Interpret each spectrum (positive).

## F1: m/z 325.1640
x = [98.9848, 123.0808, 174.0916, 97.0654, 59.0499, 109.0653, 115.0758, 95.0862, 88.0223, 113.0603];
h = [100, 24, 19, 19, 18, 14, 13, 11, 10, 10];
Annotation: Small ions: 123.0808 C8H11O+, 115.0758 C6H11O2+, 113.0603 C6H9O2+, 109.0653 C7H9O+, 97.0654 C6H9O+, 95.0862 C7H11+, 59.0499 C3H7O+. tR 11.0 min.

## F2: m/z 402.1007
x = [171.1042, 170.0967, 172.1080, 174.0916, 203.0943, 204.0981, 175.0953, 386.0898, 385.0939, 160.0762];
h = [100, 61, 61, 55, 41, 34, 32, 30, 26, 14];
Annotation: Ion formula probably C20H20NO6S+. (p = 0.75). tR 22.2 min.
Fragment ions: m/z 160.0762 C10H10NO+; m/z 203.0943 C12H13NO2+•; m/z 204.0981 C13H16S+•

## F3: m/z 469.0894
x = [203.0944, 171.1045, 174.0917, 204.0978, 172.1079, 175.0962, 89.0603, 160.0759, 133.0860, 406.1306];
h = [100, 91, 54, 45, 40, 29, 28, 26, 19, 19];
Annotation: Small ions: 89.0603 C4H9O2+. tR 30.7 min.

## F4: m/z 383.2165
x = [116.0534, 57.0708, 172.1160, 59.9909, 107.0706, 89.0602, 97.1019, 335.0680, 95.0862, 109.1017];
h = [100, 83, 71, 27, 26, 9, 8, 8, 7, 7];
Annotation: Small ions: 109.1017 C8H13+, 107.0706 C4H11O3+, 97.1019 C7H13+, 95.0862 C7H11+, 89.0602 C4H9O2+, 57.0708 C4H9+. Formula candidates: C23H31N2OS+, score 0.08. tR 40.4 min.

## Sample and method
Source given for the study: environmental samples
Study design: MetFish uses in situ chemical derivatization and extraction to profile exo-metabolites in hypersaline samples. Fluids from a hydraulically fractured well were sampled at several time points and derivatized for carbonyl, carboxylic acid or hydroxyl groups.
Material: fracking fluid
Method: amino acid targeted analysis
Data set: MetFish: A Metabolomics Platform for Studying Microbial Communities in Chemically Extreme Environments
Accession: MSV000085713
